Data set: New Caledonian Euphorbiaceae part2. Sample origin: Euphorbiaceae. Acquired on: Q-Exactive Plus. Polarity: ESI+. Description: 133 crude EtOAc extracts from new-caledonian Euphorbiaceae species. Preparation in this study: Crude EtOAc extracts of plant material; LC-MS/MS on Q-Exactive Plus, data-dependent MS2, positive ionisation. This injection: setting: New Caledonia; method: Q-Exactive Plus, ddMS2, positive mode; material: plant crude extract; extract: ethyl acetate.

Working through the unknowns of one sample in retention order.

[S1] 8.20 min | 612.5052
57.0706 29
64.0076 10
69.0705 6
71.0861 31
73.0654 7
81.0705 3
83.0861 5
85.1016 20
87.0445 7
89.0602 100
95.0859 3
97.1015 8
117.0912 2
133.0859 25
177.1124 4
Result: Low-mass fragments fit 133.0859 C6H13O3+, 97.1015 C7H13+, 89.0602 C4H9O2+, 87.0445 C4H7O2+, 85.1016 C6H13+, 83.0861 C6H11+, 73.0654 C4H9O+, 71.0861 C5H11+, 69.0705 C5H9+, 57.0706 C4H9+. Often a marker: 133.0859 (polyethylene glycol unit), 89.0602 (polyethylene glycol unit); isomers are possible.

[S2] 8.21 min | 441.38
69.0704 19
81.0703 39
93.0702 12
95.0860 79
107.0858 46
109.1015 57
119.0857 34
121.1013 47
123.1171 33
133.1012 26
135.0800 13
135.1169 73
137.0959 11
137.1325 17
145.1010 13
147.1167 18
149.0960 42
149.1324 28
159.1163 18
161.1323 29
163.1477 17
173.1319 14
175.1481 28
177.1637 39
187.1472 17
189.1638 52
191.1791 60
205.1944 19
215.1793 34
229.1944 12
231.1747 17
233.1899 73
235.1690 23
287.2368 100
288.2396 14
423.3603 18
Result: Low-mass fragments fit 163.1477 C12H19+, 161.1323 C12H17+, 149.1324 C11H17+, 147.1167 C11H15+, 145.1010 C11H13+, 137.1325 C10H17+, 135.1169 C10H15+, 133.1012 C10H13+, 123.1171 C9H15+, 119.0857 C9H11+, 109.1015 C8H13+, 107.0858 C8H11+, 95.0860 C7H11+, 93.0702 C7H9+, 81.0703 C6H9+, 69.0704 C5H9+.

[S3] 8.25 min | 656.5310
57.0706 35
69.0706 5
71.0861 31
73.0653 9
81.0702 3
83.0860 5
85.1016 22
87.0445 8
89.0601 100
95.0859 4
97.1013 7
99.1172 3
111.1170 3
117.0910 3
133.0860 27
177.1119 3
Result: Low-mass fragments fit 133.0860 C6H13O3+, 97.1013 C7H13+, 89.0601 C4H9O2+, 87.0445 C4H7O2+, 85.1016 C6H13+, 83.0860 C6H11+, 73.0653 C4H9O+, 71.0861 C5H11+, 57.0706 C4H9+. Often a marker: 133.0860 (polyethylene glycol unit), 89.0601 (polyethylene glycol unit); isomers are possible.

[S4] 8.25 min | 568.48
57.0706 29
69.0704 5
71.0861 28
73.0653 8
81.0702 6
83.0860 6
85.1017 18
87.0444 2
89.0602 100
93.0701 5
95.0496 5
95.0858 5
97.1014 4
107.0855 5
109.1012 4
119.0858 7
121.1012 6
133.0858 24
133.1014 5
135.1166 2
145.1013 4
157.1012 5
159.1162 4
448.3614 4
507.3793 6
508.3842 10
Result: Low-mass fragments fit 157.1012 C12H13+, 133.1014 C10H13+, 133.0858 C6H13O3+, 119.0858 C9H11+, 95.0858 C7H11+, 93.0701 C7H9+, 89.0602 C4H9O2+, 85.1017 C6H13+, 83.0860 C6H11+, 81.0702 C6H9+, 73.0653 C4H9O+, 71.0861 C5H11+, 69.0704 C5H9+, 57.0706 C4H9+. Often a marker: 133.0858 (polyethylene glycol unit), 89.0602 (polyethylene glycol unit); isomers are possible.

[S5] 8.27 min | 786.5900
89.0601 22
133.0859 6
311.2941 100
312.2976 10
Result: Low-mass fragments fit 133.0859 C6H13O3+, 89.0601 C4H9O2+. Often a marker: 89.0601 (polyethylene glycol unit); isomers are possible.

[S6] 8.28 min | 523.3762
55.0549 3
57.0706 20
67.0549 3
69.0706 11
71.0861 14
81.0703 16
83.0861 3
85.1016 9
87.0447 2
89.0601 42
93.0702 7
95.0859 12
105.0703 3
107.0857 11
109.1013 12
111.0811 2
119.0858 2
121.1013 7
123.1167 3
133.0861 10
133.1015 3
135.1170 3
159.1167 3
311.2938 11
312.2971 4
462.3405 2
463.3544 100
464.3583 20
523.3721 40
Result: Low-mass fragments fit 133.0861 C6H13O3+, 109.1013 C8H13+, 107.0857 C8H11+, 95.0859 C7H11+, 93.0702 C7H9+, 89.0601 C4H9O2+, 85.1016 C6H13+, 81.0703 C6H9+, 71.0861 C5H11+, 69.0706 C5H9+, 57.0706 C4H9+. Often a marker: 89.0601 (polyethylene glycol unit); isomers are possible.

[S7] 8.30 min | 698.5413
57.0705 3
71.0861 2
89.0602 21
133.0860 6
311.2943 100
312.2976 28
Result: Low-mass fragments fit 133.0860 C6H13O3+, 89.0602 C4H9O2+. Often a marker: 89.0602 (polyethylene glycol unit); isomers are possible.

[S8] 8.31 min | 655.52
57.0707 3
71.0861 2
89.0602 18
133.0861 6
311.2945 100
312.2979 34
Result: Low-mass fragments fit 133.0861 C6H13O3+, 89.0602 C4H9O2+. Often a marker: 89.0602 (polyethylene glycol unit); isomers are possible.

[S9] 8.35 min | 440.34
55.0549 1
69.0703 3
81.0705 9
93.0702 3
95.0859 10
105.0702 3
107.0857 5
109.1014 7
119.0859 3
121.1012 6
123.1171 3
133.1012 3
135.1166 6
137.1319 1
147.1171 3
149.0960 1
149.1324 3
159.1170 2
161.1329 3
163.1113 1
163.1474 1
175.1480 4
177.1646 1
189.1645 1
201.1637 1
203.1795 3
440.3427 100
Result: Low-mass fragments fit 161.1329 C12H17+, 159.1170 C12H15+, 149.1324 C11H17+, 147.1171 C11H15+, 135.1166 C10H15+, 133.1012 C10H13+, 123.1171 C9H15+, 119.0859 C9H11+, 109.1014 C8H13+, 107.0857 C8H11+, 105.0702 C8H9+, 95.0859 C7H11+, 93.0702 C7H9+, 81.0705 C6H9+, 69.0703 C5H9+, 55.0549 C4H7+.

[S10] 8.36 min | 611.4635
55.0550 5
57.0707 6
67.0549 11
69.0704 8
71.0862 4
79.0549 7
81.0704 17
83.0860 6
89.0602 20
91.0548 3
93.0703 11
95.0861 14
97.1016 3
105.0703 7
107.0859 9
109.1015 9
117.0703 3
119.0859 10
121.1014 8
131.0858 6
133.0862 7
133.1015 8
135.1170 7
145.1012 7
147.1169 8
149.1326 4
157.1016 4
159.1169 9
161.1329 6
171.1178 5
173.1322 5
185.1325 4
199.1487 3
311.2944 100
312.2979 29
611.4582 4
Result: Low-mass fragments fit 173.1322 C13H17+, 171.1178 C13H15+, 161.1329 C12H17+, 159.1169 C12H15+, 147.1169 C11H15+, 145.1012 C11H13+, 135.1170 C10H15+, 133.1015 C10H13+, 133.0862 C6H13O3+, 131.0858 C10H11+, 119.0859 C9H11+, 109.1015 C8H13+, 107.0859 C8H11+, 105.0703 C8H9+, 95.0861 C7H11+, 93.0703 C7H9+, 89.0602 C4H9O2+, 83.0860 C6H11+, 81.0704 C6H9+, 79.0549 C6H7+, 69.0704 C5H9+, 67.0549 C5H7+, 55.0550 C4H7+. Often a marker: 89.0602 (polyethylene glycol unit); isomers are possible.

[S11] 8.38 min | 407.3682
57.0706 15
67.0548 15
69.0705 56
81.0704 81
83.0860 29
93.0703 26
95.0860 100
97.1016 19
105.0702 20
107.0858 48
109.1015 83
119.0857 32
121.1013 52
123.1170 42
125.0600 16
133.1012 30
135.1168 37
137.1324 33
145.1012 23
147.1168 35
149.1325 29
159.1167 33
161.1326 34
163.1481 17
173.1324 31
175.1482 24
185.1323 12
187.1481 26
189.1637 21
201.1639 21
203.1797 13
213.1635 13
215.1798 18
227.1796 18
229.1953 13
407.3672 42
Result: Low-mass fragments fit 173.1324 C13H17+, 163.1481 C12H19+, 161.1326 C12H17+, 159.1167 C12H15+, 149.1325 C11H17+, 147.1168 C11H15+, 145.1012 C11H13+, 137.1324 C10H17+, 135.1168 C10H15+, 133.1012 C10H13+, 125.0600 C7H9O2+, 123.1170 C9H15+, 119.0857 C9H11+, 109.1015 C8H13+, 107.0858 C8H11+, 105.0702 C8H9+, 97.1016 C7H13+, 95.0860 C7H11+, 93.0703 C7H9+, 83.0860 C6H11+, 81.0704 C6H9+, 69.0705 C5H9+, 67.0548 C5H7+, 57.0706 C4H9+.

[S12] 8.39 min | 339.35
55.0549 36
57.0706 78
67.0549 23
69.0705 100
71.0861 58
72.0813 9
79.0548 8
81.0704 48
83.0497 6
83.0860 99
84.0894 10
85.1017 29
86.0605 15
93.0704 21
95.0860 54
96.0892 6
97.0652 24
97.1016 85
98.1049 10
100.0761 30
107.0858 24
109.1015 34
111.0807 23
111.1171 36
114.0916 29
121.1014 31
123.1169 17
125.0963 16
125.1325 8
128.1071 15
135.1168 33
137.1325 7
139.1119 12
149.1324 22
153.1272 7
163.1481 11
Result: Low-mass fragments fit 139.1119 C9H15O+, 137.1325 C10H17+, 135.1168 C10H15+, 128.1071 C7H14NO+, 125.1325 C9H17+, 125.0963 C8H13O+, 123.1169 C9H15+, 114.0916 C6H12NO+, 111.1171 C8H15+, 111.0807 C7H11O+, 109.1015 C8H13+, 107.0858 C8H11+, 100.0761 C5H10NO+, 97.1016 C7H13+, 97.0652 C6H9O+, 95.0860 C7H11+, 93.0704 C7H9+, 86.0605 C4H8NO+, 85.1017 C6H13+, 83.0860 C6H11+, 83.0497 C5H7O+, 81.0704 C6H9+, 79.0548 C6H7+, 72.0813 C4H10N+, 71.0861 C5H11+, 69.0705 C5H9+, 67.0549 C5H7+, 57.0706 C4H9+, 55.0549 C4H7+.

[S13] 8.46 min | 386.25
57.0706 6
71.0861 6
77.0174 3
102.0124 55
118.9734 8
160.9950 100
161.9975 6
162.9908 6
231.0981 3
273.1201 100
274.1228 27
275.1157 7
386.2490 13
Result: Tentative composition C19H37N4S2+. The selected precursor is its M+1 isotope peak. (p = 0.66)

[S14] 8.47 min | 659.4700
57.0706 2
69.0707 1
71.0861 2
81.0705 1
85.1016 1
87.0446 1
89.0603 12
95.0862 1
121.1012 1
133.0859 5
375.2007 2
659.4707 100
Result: Low-mass fragments fit 133.0859 C6H13O3+, 95.0862 C7H11+, 89.0603 C4H9O2+, 85.1016 C6H13+, 81.0705 C6H9+, 71.0861 C5H11+, 57.0706 C4H9+. Often a marker: 133.0859 (polyethylene glycol unit), 89.0603 (polyethylene glycol unit); isomers are possible.

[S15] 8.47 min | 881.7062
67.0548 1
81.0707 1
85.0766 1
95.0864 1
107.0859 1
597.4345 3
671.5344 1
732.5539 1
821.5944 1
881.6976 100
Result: Low-mass fragments fit 107.0859 C8H11+, 85.0766 C4H9N2+, 81.0707 C6H9+, 67.0548 C5H7+.

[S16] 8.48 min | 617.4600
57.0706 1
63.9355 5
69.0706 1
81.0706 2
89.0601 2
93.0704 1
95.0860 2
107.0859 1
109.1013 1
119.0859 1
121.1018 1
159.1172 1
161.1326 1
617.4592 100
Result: Low-mass fragments fit 161.1326 C12H17+, 159.1172 C12H15+, 119.0859 C9H11+, 109.1013 C8H13+, 107.0859 C8H11+, 95.0860 C7H11+, 93.0704 C7H9+, 89.0601 C4H9O2+, 81.0706 C6H9+, 69.0706 C5H9+, 57.0706 C4H9+. Often a marker: 89.0601 (polyethylene glycol unit); isomers are possible.
